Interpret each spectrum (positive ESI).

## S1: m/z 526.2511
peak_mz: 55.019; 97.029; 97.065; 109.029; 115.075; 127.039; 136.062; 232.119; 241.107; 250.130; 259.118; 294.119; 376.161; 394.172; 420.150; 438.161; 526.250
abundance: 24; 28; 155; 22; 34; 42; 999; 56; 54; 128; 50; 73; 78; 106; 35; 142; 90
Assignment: Small ions: 97.065 C6H9O+. No formula scored well. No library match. Observed at 279 s.

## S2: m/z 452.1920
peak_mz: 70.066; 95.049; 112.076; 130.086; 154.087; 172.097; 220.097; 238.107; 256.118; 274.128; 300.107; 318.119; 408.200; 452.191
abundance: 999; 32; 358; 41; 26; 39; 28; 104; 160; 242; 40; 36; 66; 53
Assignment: Ranked ion formulas (unconfirmed): C22H30NO9+ 0.79. If C22H30NO9+: fragment formulas: 408.200 C21H30NO7+, 300.107 C13H18NO7+, 274.128 C12H20NO6+, 256.118 C12H18NO5+, 238.107 C12H16NO4+. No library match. Observed at 281 s.

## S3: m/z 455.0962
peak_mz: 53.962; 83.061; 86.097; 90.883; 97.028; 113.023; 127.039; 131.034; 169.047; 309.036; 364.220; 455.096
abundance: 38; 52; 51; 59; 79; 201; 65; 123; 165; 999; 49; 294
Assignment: Tentative composition C21H20NaO10+. Observed at 309 s.
Structure candidates for C21H20O10 [M+Na]+, most likely first: 0.19 CC1OC(Oc2c(-c3ccc(O)c(O)c3)oc3cccc(O)c3c2=O)C(O)C(O)C1O; 0.81 something else
Assigned peaks: m/z 455.096 C21H20NaO10+ (precursor); m/z 309.036 C15H10NaO6+; m/z 169.047 C6H10NaO4+; m/z 131.034 C5H7O4+; m/z 127.039 C6H7O3+; m/z 113.023 C5H5O3+; m/z 97.028 C5H5O2+

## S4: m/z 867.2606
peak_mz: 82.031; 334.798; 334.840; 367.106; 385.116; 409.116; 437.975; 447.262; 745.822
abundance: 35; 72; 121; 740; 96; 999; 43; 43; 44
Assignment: Tentative composition C39H47O22+. A better scan would help confirm this. Observed at 315 s.

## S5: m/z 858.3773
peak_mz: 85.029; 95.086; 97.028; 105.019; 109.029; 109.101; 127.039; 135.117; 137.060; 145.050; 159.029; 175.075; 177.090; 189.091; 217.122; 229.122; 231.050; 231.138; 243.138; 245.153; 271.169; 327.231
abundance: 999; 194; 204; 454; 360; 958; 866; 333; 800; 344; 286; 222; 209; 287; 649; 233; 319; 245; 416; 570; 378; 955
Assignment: Small ions: 135.117 C10H15+, 109.101 C8H13+, 109.029 C6H5O2+, 105.019 C3H5O4+, 97.028 C5H5O2+, 95.086 C7H11+, 85.029 C4H5O2+. No formula scored well. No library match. Observed at 335 s.

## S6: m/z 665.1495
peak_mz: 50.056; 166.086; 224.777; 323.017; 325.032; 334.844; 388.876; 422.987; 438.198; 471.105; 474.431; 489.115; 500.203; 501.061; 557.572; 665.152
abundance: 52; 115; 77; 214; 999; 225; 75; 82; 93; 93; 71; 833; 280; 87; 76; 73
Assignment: Likely formula C31H30O15 ([M+Na]+, ion C31H30NaO15+). Another ion of the same compound would help confirm this. Observed at 347 s.
Assigned peaks: m/z 665.152 C31H30NaO15+ (precursor); m/z 489.115 C25H22NaO9+; m/z 471.105 C25H20NaO8+; m/z 325.032 C15H10NaO7+; m/z 323.017 C15H8NaO7+

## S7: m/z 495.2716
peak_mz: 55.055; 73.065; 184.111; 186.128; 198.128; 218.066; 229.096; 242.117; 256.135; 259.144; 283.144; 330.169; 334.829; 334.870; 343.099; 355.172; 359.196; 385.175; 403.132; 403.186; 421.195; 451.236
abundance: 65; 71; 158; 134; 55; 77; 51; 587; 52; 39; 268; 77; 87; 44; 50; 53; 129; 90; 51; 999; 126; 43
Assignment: Small ions: 73.065 C4H9O+, 55.055 C4H7+. No formula scored well. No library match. Observed at 352 s.

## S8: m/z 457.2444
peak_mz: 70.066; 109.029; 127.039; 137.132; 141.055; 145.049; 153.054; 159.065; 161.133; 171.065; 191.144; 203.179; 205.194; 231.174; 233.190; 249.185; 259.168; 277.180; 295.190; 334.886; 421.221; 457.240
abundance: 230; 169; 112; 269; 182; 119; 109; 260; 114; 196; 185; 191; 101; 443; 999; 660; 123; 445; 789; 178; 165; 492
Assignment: Neutral losses: C6H12O6 to 277.180. Small ions: 161.133 C12H17+, 137.132 C10H17+, 109.029 C6H5O2+, 70.066 C4H8N+. Often a marker: 70.066 (proline immonium); isomers are possible. No formula scored well. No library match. Observed at 359 s.

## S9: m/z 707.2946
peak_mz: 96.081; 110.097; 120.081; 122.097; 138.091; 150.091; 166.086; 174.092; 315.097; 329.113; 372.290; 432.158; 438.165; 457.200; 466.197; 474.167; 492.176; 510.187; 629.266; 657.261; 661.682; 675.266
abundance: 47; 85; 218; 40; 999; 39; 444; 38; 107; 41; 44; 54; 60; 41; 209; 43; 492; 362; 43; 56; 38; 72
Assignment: Small ions: 120.081 C8H10N+, 110.097 C7H12N+. Often a marker: 120.081 (phenylalanine immonium); isomers are possible. No formula scored well. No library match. Observed at 371 s.

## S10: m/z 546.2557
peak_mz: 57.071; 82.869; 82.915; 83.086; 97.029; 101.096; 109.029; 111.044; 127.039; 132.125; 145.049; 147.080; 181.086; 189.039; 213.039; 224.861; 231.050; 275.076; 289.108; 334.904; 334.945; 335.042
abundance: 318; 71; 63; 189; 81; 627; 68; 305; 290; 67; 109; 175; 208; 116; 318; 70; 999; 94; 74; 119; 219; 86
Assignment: Ranked ion formulas (unconfirmed): C25H40NO12+ 0.50. Top candidate: [M+NH4]+ of C25H36O12. If C25H40NO12+: main product ions: 289.108 C16H17O5+, 275.076 C11H15O8+, 231.050 C9H11O7+, 213.039 C9H9O6+, 189.039 C7H9O6+, 181.086 C10H13O3+, 147.080 C10H11O+, 145.049 C6H9O4+, 127.039 C6H7O3+, 111.044 C6H7O2+, 109.029 C6H5O2+, 101.096 C6H13O+, 97.029 C5H5O2+, 83.086 C6H11+, 57.071 C4H9+. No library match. Observed at 378 s.

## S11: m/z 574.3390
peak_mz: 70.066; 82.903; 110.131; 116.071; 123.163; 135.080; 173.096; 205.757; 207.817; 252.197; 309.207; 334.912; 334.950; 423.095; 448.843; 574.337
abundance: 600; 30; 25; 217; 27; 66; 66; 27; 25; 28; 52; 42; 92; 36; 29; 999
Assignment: Small ions: 116.071 C5H10NO2+, 70.066 C4H8N+. Often a marker: 70.066 (proline immonium); isomers are possible. Ranked ion formulas (unconfirmed): C32H48NO8+ 0.24. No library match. Observed at 386 s.

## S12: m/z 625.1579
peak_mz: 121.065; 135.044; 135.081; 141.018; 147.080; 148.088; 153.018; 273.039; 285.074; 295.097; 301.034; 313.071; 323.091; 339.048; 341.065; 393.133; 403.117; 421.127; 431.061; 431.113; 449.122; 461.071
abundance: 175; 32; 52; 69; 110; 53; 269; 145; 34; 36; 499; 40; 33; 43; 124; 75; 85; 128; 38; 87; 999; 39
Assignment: Ranked ion formulas (unconfirmed): C31H29O14+ 0.74; C28H35O12P2+ 0.22. Top candidate: [M+H]+ of C31H28O14. If C31H29O14+: main product ions: 449.122 C25H21O8+, 431.113 C25H19O7+, 421.127 C24H21O7+, 403.117 C24H19O6+, 393.133 C23H21O6+, 341.065 C18H13O7+, 313.071 C17H13O6+, 301.034 C15H9O7+, 273.039 C14H9O6+, 153.018 C7H5O4+, 147.080 C10H11O+, 141.018 C6H5O4+, 135.081 C9H11O+, 121.065 C8H9O+. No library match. Observed at 387 s.

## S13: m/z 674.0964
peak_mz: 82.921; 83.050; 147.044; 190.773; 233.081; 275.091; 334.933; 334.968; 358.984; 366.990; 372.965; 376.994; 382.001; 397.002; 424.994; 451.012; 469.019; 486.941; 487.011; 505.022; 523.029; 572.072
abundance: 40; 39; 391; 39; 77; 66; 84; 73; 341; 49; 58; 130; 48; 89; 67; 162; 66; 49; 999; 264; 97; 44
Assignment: Ranked ion formulas (unconfirmed): C25H28N3O15S2+ 0.09. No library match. Observed at 390 s.

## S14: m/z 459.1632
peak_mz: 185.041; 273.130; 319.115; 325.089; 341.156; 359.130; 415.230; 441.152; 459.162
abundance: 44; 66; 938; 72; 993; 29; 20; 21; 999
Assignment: Tentative composition C22H28NaO9+. A better scan would help confirm this. Observed at 397 s.

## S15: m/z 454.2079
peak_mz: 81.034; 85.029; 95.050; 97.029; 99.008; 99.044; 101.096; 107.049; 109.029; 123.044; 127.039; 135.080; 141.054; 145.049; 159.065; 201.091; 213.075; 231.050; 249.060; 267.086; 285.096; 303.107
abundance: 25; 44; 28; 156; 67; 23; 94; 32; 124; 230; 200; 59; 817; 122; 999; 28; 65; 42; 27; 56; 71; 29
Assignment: Tentative composition C22H32NO9+. Observed at 398 s.
Assigned peaks: m/z 285.096 C13H17O7+; m/z 267.086 C13H15O6+; m/z 231.050 C9H11O7+; m/z 213.075 C10H13O5+; m/z 159.065 C7H11O4+; m/z 145.049 C6H9O4+; m/z 141.054 C7H9O3+; m/z 135.080 C9H11O+; m/z 127.039 C6H7O3+; m/z 123.044 C7H7O2+; m/z 109.029 C6H5O2+; m/z 101.096 C6H13O+; m/z 99.008 C4H3O3+; m/z 97.029 C5H5O2+; m/z 85.029 C4H5O2+

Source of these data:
Organism: Anethum foeniculum
MS platform: Orbitrap Fusion
This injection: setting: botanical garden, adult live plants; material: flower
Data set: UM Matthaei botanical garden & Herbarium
